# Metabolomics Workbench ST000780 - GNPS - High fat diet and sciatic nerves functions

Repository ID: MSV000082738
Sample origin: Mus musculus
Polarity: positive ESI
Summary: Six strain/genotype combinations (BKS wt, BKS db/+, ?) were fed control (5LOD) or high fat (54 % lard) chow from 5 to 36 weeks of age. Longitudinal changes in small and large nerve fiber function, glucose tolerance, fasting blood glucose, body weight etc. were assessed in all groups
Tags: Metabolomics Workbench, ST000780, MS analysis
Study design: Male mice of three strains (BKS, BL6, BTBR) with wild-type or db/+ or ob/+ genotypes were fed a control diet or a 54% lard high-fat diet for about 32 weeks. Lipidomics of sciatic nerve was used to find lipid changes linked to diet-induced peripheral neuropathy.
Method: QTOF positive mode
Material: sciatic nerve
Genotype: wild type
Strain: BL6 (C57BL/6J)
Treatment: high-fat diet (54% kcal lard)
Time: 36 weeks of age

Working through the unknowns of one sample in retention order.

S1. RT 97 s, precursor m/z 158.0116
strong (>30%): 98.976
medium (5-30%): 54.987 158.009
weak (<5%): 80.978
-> Reads as inorganic or metal-containing ion.

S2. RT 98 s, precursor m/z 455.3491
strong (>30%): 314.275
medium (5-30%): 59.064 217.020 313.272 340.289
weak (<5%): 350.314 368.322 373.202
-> Tentative composition C25H47N2O5+. This ion alone may not settle the call.

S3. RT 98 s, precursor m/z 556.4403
strong (>30%): 371.227 [C16H35O9+] 556.440 [C28H62NO9+ precursor]
medium (5-30%): 89.060 [C4H9O2+] 133.085 [C6H13O3+] 177.113 [C8H17O4+] 539.414 [C28H59O9+]
weak (<5%): 283.175 [C12H27O7+] 327.201 [C14H31O8+] 415.284
-> Likely Octaethylene glycol monododecyl ether, CCCCCCCCCCCCOCCOCCOCCOCCOCCOCCOCCOCCO or a close isomer (C28H58O9, [M+NH4]+).
Ranked candidates for C28H58O9 [M+NH4]+: Octaethylene glycol monododecyl ether, CCCCCCCCCCCCOCCOCCOCCOCCOCCOCCOCCOCCO: 71%; other: 29%

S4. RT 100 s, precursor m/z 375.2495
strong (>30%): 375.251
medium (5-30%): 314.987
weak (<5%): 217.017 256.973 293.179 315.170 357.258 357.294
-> The ion is C21H36NaO4+. This ion alone may not settle the call.

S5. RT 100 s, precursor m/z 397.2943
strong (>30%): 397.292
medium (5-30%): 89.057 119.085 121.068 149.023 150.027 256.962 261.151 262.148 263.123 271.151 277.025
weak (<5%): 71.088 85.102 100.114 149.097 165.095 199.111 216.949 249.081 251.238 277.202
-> The ion is C23H41O5+. A better scan would help confirm this.

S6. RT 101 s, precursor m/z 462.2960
strong (>30%): 462.298 [C23H45NO6P+ precursor]
medium (5-30%): 290.283 [C20H36N+] 308.294 [C20H38NO+] 444.286 [C23H43NO5P+]
weak (<5%): 155.013 173.023 247.242 [C18H31+] 341.015 388.262 [C20H39NO4P+]
-> A weak lead: LPE O-18:3, C23H44NO6P, [M+H]+. This ion alone may not settle the call.

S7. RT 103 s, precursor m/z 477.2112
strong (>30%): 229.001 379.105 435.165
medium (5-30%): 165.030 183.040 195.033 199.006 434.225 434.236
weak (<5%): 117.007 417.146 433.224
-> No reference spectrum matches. Tentative formulas, best first: C26H29N4O5+ 0.08. Neutral losses: C3H6 to 435.165.

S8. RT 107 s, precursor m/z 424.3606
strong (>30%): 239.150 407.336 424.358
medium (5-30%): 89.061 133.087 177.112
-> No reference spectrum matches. No confident formula. Neutral losses: NH3 to 407.336. Small ions: 89.061 C4H9O2+.

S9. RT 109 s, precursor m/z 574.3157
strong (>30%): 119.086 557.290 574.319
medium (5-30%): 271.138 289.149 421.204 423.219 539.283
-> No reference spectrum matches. Tentative formulas, best first: C27H48N3O8S+ 0.11. Neutral losses: NH3 to 557.290. Small ions: 119.086 C9H11+.

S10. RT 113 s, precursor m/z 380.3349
strong (>30%): 195.123 [C8H19O5+] 363.311 [C20H43O5+] 380.337 [C20H46NO5+ precursor]
medium (5-30%): 89.061 133.086 177.113 320.198
weak (<5%): 151.097 [C6H15O4+]
-> Likely 3,6,9,12-Tetraoxatetracosan-1-ol, CCCCCCCCCCCCOCCOCCOCCOCCO or a close isomer (C20H42O5, [M+NH4]+).
Ranked candidates for C20H42O5 [M+NH4]+: 3,6,9,12-Tetraoxatetracosan-1-ol, CCCCCCCCCCCCOCCOCCOCCOCCO: 79%; 2-[2-[2-[2-(3-methylundecoxy)ethoxy]ethoxy]ethoxy]ethanol, CCCCCCCCC(C)CCOCCOCCOCCOCCO: 4%; other: 17%

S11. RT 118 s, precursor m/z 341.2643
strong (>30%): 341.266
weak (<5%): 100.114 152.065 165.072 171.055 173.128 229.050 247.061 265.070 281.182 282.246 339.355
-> Tentative composition C18H38NaO4+. This ion alone may not settle the call.

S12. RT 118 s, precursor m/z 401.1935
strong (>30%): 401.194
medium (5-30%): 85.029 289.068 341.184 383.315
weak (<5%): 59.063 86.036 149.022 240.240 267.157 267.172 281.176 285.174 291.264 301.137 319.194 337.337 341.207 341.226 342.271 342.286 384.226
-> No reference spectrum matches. No confident formula. Small ions: 85.029 C4H5O2+.

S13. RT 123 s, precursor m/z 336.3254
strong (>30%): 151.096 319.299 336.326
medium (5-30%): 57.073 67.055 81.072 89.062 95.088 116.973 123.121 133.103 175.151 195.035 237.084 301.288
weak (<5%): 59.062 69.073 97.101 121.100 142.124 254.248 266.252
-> Tentative composition C22H42NO+.

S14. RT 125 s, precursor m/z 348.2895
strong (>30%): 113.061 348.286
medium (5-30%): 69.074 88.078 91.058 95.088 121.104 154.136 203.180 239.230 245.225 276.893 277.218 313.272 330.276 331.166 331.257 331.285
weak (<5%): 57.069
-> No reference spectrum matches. Tentative formulas, best first: C22H38NO2+ 0.71. If right, neutral C22H37NO2, [M+H]+. If C22H38NO2+: peaks explained: 277.218 C18H29O2+, 203.180 C15H23+, 113.061 C6H9O2+, 57.069 C4H9+.

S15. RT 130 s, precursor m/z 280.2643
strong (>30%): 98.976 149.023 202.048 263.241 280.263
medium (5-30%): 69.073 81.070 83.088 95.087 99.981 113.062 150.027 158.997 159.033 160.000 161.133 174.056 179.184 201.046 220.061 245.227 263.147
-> Tentative composition C18H34NO+.

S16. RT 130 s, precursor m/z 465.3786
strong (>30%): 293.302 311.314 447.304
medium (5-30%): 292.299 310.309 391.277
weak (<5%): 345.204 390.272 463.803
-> Tentative composition C25H53O7+. This ion alone may not settle the call.

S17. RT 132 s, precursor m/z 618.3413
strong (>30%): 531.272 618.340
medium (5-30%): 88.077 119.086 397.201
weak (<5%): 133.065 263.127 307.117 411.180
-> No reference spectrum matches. Tentative formulas, best first: C37H48NO7+ 0.17. Small ions: 119.086 C9H11+, 88.077 C4H10NO+.

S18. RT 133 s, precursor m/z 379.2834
strong (>30%): 287.237 [C20H31O+] 379.286 [C23H39O4+ precursor]
medium (5-30%): 100.113 185.136 203.179 [C15H23+] 245.228 [C18H29+] 250.083 269.226 [C20H29+] 280.097 319.192 361.277 [C23H37O3+]
weak (<5%): 119.086 [C9H11+] 121.101 [C9H13+] 129.068 131.086 [C10H11+] 133.102 [C10H13+] 149.023 [C8H5O3+] 171.116 214.954 232.073 243.211 [C18H27+] 259.247
-> A weak lead: MG 20:4, C23H38O4, [M+H]+.

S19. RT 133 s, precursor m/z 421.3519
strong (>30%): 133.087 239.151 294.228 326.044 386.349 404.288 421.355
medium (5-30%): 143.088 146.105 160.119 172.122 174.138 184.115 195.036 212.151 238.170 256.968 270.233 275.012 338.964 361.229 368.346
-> Tentative composition C23H49O6+. A better scan would help confirm this.

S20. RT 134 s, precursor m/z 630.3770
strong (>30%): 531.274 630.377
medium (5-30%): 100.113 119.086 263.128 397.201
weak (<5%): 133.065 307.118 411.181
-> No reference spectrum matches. Tentative formulas, best first: C39H52NO6+ 0.28; C32H57NO9P+ 0.16. Small ions: 119.086 C9H11+, 100.113 C6H14N+.

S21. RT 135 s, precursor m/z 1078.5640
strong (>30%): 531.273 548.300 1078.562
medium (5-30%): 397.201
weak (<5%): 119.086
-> Tentative composition C66H80NO12+. This ion alone may not settle the call. Some main peaks are unassigned, so the spectrum may be mixed.

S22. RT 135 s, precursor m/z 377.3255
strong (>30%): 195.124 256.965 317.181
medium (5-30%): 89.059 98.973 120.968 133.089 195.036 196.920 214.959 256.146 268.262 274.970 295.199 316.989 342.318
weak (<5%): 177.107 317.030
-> The ion is C21H45O5+. This ion alone may not settle the call.
